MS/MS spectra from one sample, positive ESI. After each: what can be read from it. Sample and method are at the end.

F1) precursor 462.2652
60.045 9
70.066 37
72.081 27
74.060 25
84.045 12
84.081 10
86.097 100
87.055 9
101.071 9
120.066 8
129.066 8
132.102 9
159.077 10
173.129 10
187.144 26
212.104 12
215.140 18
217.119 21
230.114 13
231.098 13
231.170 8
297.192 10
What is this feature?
Fragments with one fitting formula: 86.097 C5H12N+, 72.081 C4H10N+, 70.066 C4H8N+. Eluted at 0.9 min.

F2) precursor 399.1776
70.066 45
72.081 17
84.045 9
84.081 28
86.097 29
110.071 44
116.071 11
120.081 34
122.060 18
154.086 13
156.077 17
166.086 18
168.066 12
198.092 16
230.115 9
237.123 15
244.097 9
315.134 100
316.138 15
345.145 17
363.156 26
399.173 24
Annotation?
Candidate ion formulas, none certain: C19H23N6O4+, score 0.50. Precursor loses 2 H2O to 363.156, 3 H2O to 345.145, C6H10O5 to 237.123. Fragments with one fitting formula: 86.097 C5H12N+, 84.081 C5H10N+, 70.066 C4H8N+. Eluted at 0.9 min.

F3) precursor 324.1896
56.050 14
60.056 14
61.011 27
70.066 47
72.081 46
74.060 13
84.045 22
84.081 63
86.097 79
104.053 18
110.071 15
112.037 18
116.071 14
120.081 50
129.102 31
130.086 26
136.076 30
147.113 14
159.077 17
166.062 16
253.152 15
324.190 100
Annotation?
Best ion formula, uncertain: C14H27N3NaO4+. Estimated probability 0.57. Eluted at 0.9 min.

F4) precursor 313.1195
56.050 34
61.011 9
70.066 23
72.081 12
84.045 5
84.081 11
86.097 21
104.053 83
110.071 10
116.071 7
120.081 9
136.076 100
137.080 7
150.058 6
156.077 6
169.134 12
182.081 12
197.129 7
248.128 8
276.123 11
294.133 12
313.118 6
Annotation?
Main product ions: 136.076 C8H10NO+, 104.053 C4H10NS+, 70.066 C4H8N+, 56.050 C3H6N+. Ion C14H21N2O4S+, likely [M+H]+ of C14H20N2O4S; structure open. Likely class: Carboxylic acids and derivatives. Estimated probability 0.88. Eluted at 1.0 min.
Ranked candidates for C14H20N2O4S [M+H]+: Methionyl-tyrosine, CSCCC(N)C(=O)NC(Cc1ccc(O)cc1)C(=O)O, p=0.49; Tyr-Met, CSCCC(NC(=O)C(N)Cc1ccc(O)cc1)C(=O)O, p=0.04; not listed, p=0.47

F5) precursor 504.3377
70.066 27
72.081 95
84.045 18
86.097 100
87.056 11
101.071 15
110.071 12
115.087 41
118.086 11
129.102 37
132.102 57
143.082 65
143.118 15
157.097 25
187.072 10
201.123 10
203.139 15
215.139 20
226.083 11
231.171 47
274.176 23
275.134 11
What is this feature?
Best ion formula, uncertain: C22H50NO11+. This scan alone may not settle the call. Eluted at 1.0 min.

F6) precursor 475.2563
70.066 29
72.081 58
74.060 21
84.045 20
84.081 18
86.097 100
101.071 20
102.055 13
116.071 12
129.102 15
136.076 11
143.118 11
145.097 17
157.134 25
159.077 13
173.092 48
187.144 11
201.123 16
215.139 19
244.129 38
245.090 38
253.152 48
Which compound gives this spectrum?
Fragments with one fitting formula: 173.092 C7H13N2O3+, 86.097 C5H12N+, 72.081 C4H10N+. Eluted at 1.0 min.

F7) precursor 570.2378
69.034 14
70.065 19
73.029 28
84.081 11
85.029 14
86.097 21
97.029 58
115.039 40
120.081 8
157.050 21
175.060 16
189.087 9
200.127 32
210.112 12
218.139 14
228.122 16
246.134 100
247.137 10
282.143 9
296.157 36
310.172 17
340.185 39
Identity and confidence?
Fragment formulas: 246.134 C11H20NO5+, 115.039 C5H7O3+, 97.029 C5H5O2+. Ion C23H40NO15+, likely [M+H]+ of C23H39NO15; structure open. Estimated probability 0.80. Eluted at 1.0 min.

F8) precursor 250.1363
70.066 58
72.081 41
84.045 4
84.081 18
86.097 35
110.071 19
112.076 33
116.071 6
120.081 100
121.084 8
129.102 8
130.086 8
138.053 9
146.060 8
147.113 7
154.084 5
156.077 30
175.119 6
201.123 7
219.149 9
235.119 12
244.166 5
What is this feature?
Fragments with one fitting formula: 86.097 C5H12N+, 72.081 C4H10N+, 70.066 C4H8N+. Eluted at 1.0 min.

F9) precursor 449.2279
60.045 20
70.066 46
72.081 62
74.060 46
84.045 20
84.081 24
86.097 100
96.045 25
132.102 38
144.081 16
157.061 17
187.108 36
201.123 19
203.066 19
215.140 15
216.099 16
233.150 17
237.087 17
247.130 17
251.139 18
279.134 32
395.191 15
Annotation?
Candidate ion formulas, none certain: C23H33N2O7+, score 0.40. Fragments with one fitting formula: 86.097 C5H12N+, 74.060 C3H8NO+, 72.081 C4H10N+. Eluted at 1.0 min.

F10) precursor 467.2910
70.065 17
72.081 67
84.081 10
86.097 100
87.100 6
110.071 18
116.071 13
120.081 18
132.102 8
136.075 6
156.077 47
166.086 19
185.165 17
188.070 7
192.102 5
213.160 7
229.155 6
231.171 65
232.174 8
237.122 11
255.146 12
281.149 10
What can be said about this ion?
Fragments with one fitting formula: 110.071 C5H8N3+, 86.097 C5H12N+, 72.081 C4H10N+. Eluted at 1.0 min.

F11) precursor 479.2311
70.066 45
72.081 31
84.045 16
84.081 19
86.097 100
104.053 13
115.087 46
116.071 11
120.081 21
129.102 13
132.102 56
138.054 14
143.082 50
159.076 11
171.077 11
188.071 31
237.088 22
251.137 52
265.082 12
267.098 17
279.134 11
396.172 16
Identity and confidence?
Fragments with one fitting formula: 143.082 C6H11N2O2+, 132.102 C6H14NO2+, 86.097 C5H12N+. Eluted at 1.0 min.

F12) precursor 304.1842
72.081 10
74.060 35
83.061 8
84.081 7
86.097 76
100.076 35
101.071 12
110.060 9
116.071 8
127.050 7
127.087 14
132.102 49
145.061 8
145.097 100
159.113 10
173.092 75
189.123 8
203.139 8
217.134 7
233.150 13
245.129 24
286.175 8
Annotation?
Fragments with one fitting formula: 101.071 C4H9N2O+, 86.097 C5H12N+, 74.060 C3H8NO+. Eluted at 1.0 min.

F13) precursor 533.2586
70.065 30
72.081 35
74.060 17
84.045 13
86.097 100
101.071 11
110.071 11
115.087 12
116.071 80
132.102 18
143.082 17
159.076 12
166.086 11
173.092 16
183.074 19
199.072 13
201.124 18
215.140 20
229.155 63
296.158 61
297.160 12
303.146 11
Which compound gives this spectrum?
Fragments with one fitting formula: 116.071 C5H10NO2+, 86.097 C5H12N+, 72.081 C4H10N+. Eluted at 1.1 min.

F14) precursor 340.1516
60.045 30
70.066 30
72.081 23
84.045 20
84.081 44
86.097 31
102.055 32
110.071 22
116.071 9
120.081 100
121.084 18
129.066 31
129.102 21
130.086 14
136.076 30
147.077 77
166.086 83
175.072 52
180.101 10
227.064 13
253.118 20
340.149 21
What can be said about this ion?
Peaks explained: 175.072 C6H11N2O4+, 166.086 C9H12NO2+, 147.077 C5H11N2O3+. [M+H]+ of C15H21N3O6; a weak lead is Ser-Ser-Phe, NC(CO)C(=O)NC(CO)C(=O)NC(Cc1ccccc1)C(=O)O or something close to it. Likely class: Polypeptides. Estimated probability 0.60. Eluted at 1.1 min.
Ranked candidates for C15H21N3O6 [M+H]+: Ser-Ser-Phe, NC(CO)C(=O)NC(CO)C(=O)NC(Cc1ccccc1)C(=O)O, p=0.60; not listed, p=0.40

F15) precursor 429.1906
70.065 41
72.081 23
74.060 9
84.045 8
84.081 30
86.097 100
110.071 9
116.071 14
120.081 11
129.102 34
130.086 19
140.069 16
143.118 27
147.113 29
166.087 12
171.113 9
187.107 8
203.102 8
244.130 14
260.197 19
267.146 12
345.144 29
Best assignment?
Fragments with one fitting formula: 86.097 C5H12N+, 84.081 C5H10N+, 70.065 C4H8N+. Eluted at 1.1 min.

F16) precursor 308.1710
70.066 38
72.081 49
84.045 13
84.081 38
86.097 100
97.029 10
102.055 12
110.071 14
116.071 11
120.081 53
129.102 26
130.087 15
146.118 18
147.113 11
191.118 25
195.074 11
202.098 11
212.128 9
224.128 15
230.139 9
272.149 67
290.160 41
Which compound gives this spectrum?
Fragments: 290.160 C13H24NO6+, 272.149 C13H22NO5+, 86.097 C5H12N+, 72.081 C4H10N+. Best ion formula, uncertain: C13H26NO7+. Estimated probability 0.52. Eluted at 1.1 min.

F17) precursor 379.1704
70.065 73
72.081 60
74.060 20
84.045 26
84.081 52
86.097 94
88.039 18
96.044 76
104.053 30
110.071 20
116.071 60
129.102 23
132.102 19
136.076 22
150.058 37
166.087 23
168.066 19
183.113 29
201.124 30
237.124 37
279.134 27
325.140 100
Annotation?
Candidate ion formulas, none certain: C15H27N2O9+, score 0.30. Precursor loses 3 H2O to 325.140. Fragments with one fitting formula: 116.071 C5H10NO2+, 86.097 C5H12N+, 70.065 C4H8N+. Eluted at 1.1 min.

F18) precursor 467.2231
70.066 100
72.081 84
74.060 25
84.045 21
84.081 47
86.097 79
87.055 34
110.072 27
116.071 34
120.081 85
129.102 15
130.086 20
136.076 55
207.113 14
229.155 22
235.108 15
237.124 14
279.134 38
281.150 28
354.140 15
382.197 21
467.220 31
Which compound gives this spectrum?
Fragments with one fitting formula: 86.097 C5H12N+, 72.081 C4H10N+, 70.066 C4H8N+. Eluted at 1.1 min.

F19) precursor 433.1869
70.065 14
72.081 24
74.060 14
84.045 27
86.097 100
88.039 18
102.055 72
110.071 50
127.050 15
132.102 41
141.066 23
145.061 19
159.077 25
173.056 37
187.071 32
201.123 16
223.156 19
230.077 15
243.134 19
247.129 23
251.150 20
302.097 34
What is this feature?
Candidate ion formulas, none certain: C24H25N4O4+, score 0.39. Fragments with one fitting formula: 110.071 C5H8N3+, 102.055 C4H8NO2+, 86.097 C5H12N+. Eluted at 1.2 min.

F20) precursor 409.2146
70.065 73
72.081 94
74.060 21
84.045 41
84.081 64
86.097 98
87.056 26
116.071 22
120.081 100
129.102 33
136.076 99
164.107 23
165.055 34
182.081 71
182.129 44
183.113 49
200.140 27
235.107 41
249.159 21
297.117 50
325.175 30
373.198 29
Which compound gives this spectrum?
Candidate ion formulas, none certain: C21H33N2O4S+, score 0.16. Fragments with one fitting formula: 86.097 C5H12N+, 72.081 C4H10N+, 70.065 C4H8N+. Eluted at 1.2 min.

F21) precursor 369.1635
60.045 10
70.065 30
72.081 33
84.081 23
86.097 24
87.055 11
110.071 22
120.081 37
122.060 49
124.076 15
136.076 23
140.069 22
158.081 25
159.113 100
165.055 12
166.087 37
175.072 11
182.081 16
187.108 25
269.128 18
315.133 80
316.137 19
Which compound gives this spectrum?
Candidate ion formulas, none certain: C15H26N2NaO7+, score 0.10. Precursor loses 3 H2O to 315.133. Fragments with one fitting formula: 159.113 C7H15N2O2+, 72.081 C4H10N+, 70.065 C4H8N+. Eluted at 1.2 min.

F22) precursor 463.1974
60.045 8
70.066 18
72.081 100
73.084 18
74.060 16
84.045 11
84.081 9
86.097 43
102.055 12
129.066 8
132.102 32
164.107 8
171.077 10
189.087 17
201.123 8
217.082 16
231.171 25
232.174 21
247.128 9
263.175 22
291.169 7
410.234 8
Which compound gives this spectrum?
Candidate ion formulas, none certain: C25H27N4O5+, score 0.19. Fragments with one fitting formula: 86.097 C5H12N+, 72.081 C4H10N+, 70.066 C4H8N+. Eluted at 1.2 min.

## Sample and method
Sample origin: Mus musculus
MS platform: Q Exactive
Study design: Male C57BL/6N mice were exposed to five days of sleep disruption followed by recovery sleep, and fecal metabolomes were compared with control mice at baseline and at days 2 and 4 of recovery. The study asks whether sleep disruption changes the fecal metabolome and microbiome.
Strain: C57BL/6N
Method: C18 UHPLC, Q Exactive, positive mode
Material: feces
Title: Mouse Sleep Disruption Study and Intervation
